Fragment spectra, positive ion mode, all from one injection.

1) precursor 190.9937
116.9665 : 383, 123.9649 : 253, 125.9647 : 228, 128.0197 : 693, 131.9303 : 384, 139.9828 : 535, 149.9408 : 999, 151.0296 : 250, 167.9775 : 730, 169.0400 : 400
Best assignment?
Likely inorganic or metal-containing ion. RT = 0.2 min

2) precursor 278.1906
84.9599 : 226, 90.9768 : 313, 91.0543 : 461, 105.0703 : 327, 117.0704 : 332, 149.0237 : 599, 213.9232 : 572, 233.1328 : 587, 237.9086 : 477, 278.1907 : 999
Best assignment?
Ion formula C20H24N+; adduct and structure open. RT = 0.2 min

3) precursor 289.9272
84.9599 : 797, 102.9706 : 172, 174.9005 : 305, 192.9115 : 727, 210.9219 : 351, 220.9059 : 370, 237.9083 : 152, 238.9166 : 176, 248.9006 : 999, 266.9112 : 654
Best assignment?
Likely inorganic or metal-containing ion. RT = 0.2 min

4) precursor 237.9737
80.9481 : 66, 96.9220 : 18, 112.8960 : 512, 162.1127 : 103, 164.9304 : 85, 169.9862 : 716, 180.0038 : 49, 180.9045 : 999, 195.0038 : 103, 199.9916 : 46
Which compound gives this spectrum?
Likely inorganic or metal-containing ion. RT = 0.3 min

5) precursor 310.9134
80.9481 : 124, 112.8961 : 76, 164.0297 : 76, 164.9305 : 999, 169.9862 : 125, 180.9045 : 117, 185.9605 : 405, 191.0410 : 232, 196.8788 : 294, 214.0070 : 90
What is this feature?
Likely inorganic or metal-containing ion. RT = 0.3 min

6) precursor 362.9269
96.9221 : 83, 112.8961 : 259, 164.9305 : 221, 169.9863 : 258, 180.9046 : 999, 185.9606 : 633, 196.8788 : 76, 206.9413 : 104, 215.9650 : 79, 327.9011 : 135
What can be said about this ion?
Likely inorganic or metal-containing ion. RT = 0.3 min

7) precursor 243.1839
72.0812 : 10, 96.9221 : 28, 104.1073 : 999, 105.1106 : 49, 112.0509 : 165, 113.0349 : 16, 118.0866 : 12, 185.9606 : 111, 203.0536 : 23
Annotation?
Low-mass fragments fit 112.0509 C4H6N3O+. RT = 0.3 min

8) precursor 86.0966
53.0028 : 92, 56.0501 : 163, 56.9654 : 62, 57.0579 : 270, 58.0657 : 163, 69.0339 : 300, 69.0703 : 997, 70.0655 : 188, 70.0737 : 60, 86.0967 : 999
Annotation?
Ion C5H12N+, likely [M+H]+ of C5H11N; structure open. RT = 0.3 min.
Possible structures for C5H11N [M+H]+ (probability): Piperidine, C1CCNCC1: 0.33; pentan-2-imine, CCCC(C)=N: 0.09; something else: 0.58
Fragment ions: 56.0501: C3H6N+ (loss of C2H6); 58.0657: C3H8N+ (loss of C2H4); 69.0703: C5H9+ (loss of NH3); 70.0655: C4H8N+ (loss of CH4); 86.0967: precursor

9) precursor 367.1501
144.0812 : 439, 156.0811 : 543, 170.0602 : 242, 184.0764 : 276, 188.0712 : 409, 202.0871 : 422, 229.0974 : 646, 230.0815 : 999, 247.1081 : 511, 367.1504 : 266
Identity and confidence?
[M+H]+ of C17H22N2O7; probably 1-beta-D-Glucopyranosyl-L-tryptophan, NC(Cc1cn(C2OC(CO)C(O)C(O)C2O)c2ccccc12)C(=O)O or a near isomer. RT = 0.5 min.
Possible structures for C17H22N2O7 [M+H]+ (probability): Tryptophan 2-C-mannoside, NC(Cc1c(C2OC(CO)C(O)C(O)C2O)[nH]c2ccccc12)C(=O)O: 0.30; O=C(O)C1Cc2c([nH]c3ccccc23)C(C(O)C(O)C(O)C(O)CO)N1: 0.12; 1-beta-D-Glucopyranosyl-L-tryptophan, NC(Cc1cn(C2OC(CO)C(O)C(O)C2O)c2ccccc12)C(=O)O: 0.10; something else: 0.48
Fragment ions: 144.0812: C10H10N+; 156.0811: C11H10N+; 170.0602: C11H8NO+; 184.0764: C12H10NO+; 188.0712: C11H10NO2+; 202.0871: C12H12NO2+; 229.0974: C13H13N2O2+; 230.0815: C13H12NO3+; 247.1081: C13H15N2O3+; 367.1504: precursor

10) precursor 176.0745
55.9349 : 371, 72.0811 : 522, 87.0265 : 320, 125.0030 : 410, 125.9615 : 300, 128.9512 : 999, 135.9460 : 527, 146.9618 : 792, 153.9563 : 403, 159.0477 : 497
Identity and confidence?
Best ion formula, uncertain: C7H14NO2S+. This spectrum alone may not be enough to confirm it. Much of the strong signal is not assigned to this ion. RT = 0.7 min

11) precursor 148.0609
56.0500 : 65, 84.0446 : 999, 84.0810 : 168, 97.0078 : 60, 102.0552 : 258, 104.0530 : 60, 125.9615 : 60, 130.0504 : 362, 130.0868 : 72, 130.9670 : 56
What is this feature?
C5H9NO4, seen as [M+H]+; assigned to glutamic acid, NC(CCC(=O)O)C(=O)O. Likely class: Carboxylic acids and derivatives. This scan alone may not settle the call. RT = 0.7 min.
Possible structures for C5H9NO4 [M+H]+ (probability): glutamic acid, NC(CCC(=O)O)C(=O)O: 0.92; something else: 0.08
Fragment ions: 56.0500: C3H6N+ (loss of C2H4O4); 84.0446: C4H6NO+ (loss of CH2O2 + H2O); 102.0552: C4H8NO2+ (loss of CH2O2); 130.0504: C5H8NO3+ (loss of H2O)

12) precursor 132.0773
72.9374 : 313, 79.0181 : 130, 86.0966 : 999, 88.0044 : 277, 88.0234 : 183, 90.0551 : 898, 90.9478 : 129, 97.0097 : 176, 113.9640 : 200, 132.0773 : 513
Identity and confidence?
Ion formula C4H10N3O2+; adduct and structure open. Much of the strong signal is not assigned to this ion. RT = 0.9 min

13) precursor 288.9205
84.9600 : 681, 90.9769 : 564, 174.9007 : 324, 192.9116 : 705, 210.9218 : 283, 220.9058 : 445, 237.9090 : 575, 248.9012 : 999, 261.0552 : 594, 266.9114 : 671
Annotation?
Likely inorganic or metal-containing ion. RT = 1.1 min

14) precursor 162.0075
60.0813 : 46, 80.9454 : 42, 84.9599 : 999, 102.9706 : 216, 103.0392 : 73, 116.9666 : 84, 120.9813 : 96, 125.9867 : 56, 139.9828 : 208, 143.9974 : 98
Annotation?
Likely inorganic or metal-containing ion. RT = 1.2 min

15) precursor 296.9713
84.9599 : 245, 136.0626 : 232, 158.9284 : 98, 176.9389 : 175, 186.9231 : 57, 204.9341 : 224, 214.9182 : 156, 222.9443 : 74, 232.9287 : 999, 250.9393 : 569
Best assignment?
Likely inorganic or metal-containing ion. RT = 1.3 min

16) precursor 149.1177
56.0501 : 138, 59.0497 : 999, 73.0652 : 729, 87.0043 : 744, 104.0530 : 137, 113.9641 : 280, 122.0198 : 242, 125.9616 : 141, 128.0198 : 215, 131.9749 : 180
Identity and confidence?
Ion C7H17O3+, likely [M+H]+ of C7H16O3; structure open. Much of the strong signal is not assigned to this ion. RT = 1.4 min

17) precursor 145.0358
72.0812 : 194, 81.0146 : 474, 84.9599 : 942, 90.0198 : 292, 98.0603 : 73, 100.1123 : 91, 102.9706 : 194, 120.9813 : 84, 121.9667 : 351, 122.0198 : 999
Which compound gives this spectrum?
Unassigned. RT = 1.5 min

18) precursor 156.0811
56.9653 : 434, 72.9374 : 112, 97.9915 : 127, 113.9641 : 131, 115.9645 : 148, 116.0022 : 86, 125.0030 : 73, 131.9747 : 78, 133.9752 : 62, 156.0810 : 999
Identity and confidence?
No confident match or formula. RT = 1.8 min

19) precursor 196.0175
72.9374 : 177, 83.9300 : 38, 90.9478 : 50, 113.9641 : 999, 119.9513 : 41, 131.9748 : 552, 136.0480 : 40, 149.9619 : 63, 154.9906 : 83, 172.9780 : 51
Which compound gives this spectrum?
Likely inorganic or metal-containing ion. RT = 1.8 min

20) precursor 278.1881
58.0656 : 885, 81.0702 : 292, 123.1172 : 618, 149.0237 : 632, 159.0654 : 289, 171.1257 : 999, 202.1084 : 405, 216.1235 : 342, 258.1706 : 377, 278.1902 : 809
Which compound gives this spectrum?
Low-mass fragments fit 123.1172 C9H15+, 81.0702 C6H9+, 58.0656 C3H8N+. RT = 2.1 min

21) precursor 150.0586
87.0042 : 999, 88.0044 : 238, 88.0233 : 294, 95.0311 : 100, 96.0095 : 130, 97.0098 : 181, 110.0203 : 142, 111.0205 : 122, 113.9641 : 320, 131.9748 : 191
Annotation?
Ion formula C5H12NO2S+; adduct and structure open. Much of the strong signal is not assigned to this ion. RT = 2.3 min

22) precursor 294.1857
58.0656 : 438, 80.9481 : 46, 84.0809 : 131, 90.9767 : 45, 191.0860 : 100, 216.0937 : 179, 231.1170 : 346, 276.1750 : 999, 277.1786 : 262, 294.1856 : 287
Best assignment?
Likely E-10-Hydroxyamitriptyline, CN(C)CCC=C1c2ccccc2CC(O)c2ccccc21 (C20H23NO, [M+H]+). Likely class: Dibenzocycloheptenes. RT = 2.7 min.
Possible structures for C20H23NO [M+H]+ (probability): E-10-Hydroxyamitriptyline, CN(C)CCC=C1c2ccccc2CC(O)c2ccccc21: 0.72; CN(C)CCCC1(O)c2ccccc2C=Cc2ccccc21: 0.05; something else: 0.23
Fragment ions: 58.0656: C3H8N+ dimethyliminium; 84.0809: C5H10N+; 191.0860: C15H11+; 216.0937: C17H12+•; 231.1170: C18H15+ (loss of C2H9NO); 276.1750: C20H22N+ (loss of H2O); 294.1856: precursor

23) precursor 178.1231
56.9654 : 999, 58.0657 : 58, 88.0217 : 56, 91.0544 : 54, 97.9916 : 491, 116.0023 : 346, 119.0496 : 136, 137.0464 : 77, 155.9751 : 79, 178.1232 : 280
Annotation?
Best ion formula, uncertain: C11H16NO+. This spectrum alone may not be enough to confirm it. Much of the strong signal is not assigned to this ion. RT = 3.0 min

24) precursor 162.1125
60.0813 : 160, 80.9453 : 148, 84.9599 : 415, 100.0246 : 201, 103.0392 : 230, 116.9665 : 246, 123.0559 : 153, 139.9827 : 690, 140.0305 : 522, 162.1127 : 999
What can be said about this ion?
Losses from the precursor: C3H9N to 103.0392. Low-mass fragments fit 103.0392 C4H7O3+, 60.0813 C3H10N+. RT = 3.0 min

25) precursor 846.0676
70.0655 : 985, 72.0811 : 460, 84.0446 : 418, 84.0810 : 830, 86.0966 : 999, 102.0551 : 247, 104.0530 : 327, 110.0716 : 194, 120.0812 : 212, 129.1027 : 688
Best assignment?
Low-mass fragments fit 129.1027 C6H13N2O+, 120.0812 C8H10N+, 110.0716 C5H8N3+, 102.0551 C4H8NO2+, 86.0966 C5H12N+, 84.0810 C5H10N+, 84.0446 C4H6NO+, 72.0811 C4H10N+, 70.0655 C4H8N+. RT = 3.3 min

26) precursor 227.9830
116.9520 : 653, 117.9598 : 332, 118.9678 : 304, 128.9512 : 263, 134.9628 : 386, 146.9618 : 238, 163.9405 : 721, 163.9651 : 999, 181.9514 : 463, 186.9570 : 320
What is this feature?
Likely inorganic or metal-containing ion. RT = 3.3 min

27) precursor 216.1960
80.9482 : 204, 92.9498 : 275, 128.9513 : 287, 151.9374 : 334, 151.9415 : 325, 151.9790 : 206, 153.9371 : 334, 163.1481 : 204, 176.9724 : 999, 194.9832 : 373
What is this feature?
Ion formula C12H26NO2+; adduct and structure open. This scan alone may not settle the call. Much of the strong signal is not assigned to this ion. RT = 3.4 min

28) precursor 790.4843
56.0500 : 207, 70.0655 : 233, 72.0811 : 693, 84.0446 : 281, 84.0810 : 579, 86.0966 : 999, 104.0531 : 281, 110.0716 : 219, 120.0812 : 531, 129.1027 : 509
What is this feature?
Low-mass fragments fit 129.1027 C6H13N2O+, 120.0812 C8H10N+, 110.0716 C5H8N3+, 86.0966 C5H12N+, 84.0810 C5H10N+, 84.0446 C4H6NO+, 72.0811 C4H10N+, 70.0655 C4H8N+, 56.0500 C3H6N+. RT = 3.5 min

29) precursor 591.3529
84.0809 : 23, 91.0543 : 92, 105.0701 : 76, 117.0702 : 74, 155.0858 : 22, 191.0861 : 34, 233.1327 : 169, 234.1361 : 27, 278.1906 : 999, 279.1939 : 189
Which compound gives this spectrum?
Low-mass fragments fit 117.0702 C9H9+, 105.0701 C8H9+, 91.0543 C7H7+. RT = 3.7 min

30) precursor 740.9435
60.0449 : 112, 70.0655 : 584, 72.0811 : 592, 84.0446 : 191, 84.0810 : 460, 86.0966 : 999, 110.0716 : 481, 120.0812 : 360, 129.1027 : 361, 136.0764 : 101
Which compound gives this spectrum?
Low-mass fragments fit 136.0764 C8H10NO+, 129.1027 C6H13N2O+, 120.0812 C8H10N+, 110.0716 C5H8N3+, 86.0966 C5H12N+, 84.0810 C5H10N+, 84.0446 C4H6NO+, 72.0811 C4H10N+, 70.0655 C4H8N+, 60.0449 C2H6NO+. RT = 3.8 min

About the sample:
Organism or sample type: Mus musculus
MS platform: Q Exactive
Study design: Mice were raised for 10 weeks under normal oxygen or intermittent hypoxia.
Run details: material: aorta
Study: 2017 Mouse intermittent hypoxia (IH) - Aorta & pulmonary artery
